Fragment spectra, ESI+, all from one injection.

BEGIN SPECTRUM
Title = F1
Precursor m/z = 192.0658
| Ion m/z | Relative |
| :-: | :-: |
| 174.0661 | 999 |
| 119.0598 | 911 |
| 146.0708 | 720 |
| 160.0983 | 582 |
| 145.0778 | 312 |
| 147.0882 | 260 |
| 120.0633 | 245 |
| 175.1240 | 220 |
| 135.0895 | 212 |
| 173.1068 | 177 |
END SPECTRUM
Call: No confident formula. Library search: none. RT 225 s.

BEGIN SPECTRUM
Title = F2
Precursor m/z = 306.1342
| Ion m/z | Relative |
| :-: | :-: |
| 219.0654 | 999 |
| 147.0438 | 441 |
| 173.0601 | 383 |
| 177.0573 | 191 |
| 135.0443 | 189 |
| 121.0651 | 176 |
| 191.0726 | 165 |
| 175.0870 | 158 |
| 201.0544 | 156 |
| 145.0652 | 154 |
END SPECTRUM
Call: Ion C16H20NO5+, likely [M+H]+ of C16H19NO5; structure open. RT 235 s.
Fragment ions: 219.0654 C12H11O4+; 201.0544 C12H9O3+; 191.0726 C14H9N+•; 177.0573 C13H7N+•; 173.0601 C11H9O2+; 147.0438 C9H7O2+; 145.0652 C10H9O+; 135.0443 C8H7O2+; 121.0651 C8H9O+

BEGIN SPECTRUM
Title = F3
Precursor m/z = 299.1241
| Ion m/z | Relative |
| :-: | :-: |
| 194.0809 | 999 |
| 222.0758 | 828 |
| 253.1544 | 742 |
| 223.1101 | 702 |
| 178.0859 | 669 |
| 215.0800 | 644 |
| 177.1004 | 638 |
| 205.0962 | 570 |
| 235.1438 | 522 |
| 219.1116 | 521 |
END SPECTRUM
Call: Tentative composition C13H19N2O6+. A better scan would help confirm this. RT 224 s.
Fragment ions: 222.0758 C11H12NO4+; 219.1116 C12H15N2O2+; 215.0800 C12H11N2O2+; 205.0962 C11H13N2O2+; 194.0809 C10H12NO3+; 178.0859 C10H12NO2+

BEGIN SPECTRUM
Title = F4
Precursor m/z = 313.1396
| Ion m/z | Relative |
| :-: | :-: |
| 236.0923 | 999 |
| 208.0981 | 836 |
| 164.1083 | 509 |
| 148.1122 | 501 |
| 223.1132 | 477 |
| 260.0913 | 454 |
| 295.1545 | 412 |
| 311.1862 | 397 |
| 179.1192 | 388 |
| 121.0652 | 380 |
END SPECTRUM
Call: By mass alone: 148.1122 C10H14N+. No confident formula. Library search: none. RT 234 s.

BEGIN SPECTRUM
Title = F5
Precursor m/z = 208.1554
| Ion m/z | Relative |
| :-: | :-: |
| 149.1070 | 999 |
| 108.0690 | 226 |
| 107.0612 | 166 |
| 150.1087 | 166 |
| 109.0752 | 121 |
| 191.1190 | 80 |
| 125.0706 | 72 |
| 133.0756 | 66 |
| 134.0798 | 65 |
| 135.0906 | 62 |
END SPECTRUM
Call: Ion C10H18N5+, likely [M+H]+ of C10H17N5; structure open. RT 234 s.
Fragment ions: 149.1070 C9H13N2+; 135.0906 C8H11N2+; 133.0756 C8H9N2+; 109.0752 C6H9N2+; 108.0690 C6H8N2+•; 107.0612 C6H7N2+

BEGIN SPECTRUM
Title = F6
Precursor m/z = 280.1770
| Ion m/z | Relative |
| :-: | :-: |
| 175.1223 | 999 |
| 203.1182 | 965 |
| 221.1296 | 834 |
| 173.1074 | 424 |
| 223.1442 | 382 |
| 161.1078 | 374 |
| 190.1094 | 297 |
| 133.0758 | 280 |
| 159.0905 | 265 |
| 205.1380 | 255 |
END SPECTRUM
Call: By mass alone: 133.0758 C8H9N2+. No confident formula. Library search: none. RT 231 s.

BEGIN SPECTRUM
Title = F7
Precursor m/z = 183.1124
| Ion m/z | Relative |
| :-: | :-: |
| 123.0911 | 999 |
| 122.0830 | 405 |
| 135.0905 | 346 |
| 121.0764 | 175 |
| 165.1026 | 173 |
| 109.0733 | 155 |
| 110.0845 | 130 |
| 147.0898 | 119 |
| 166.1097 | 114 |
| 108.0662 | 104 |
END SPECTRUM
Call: Ion C9H15N2O2+, likely [M+H]+ of C9H14N2O2; structure open. Likely class: Diazines. RT 220 s.
Fragment ions: 166.1097 C9H14N2O+•; 165.1026 C9H13N2O+; 135.0905 C8H11N2+; 123.0911 C7H11N2+; 122.0830 C7H10N2+•; 121.0764 C7H9N2+
Ranked candidates for C9H14N2O2 [M+H]+: Cc1cnc(C)c(CC(O)CO)n1 (in silico): 6%; Cc1cnc(CC(O)CO)c(C)n1 (in silico): 4%; 3-(5,6-dimethylpyrazin-2-yl)propane-1,2-diol, Cc1ncc(CC(O)CO)nc1C (in silico): 4%; other: 86%

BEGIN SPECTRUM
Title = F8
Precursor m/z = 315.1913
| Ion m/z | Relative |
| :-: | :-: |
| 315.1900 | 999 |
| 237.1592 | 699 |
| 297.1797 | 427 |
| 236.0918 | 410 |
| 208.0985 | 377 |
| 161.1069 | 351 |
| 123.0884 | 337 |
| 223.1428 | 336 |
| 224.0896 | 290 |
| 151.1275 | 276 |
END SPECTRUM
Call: Tentative composition C15H27N2O5+. A better scan would help confirm this. RT 233 s.

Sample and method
Source: Solanum tuberosum
Mass spectrometer: maXis Impact
This injection: treatment: Chips; method: C18 reversed-phase, positive polarity, maXis Impact; material: potato tuber; flesh color: Purple; strain: All Blue
Project: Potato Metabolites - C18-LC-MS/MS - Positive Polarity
Keywords: Potato metabolites
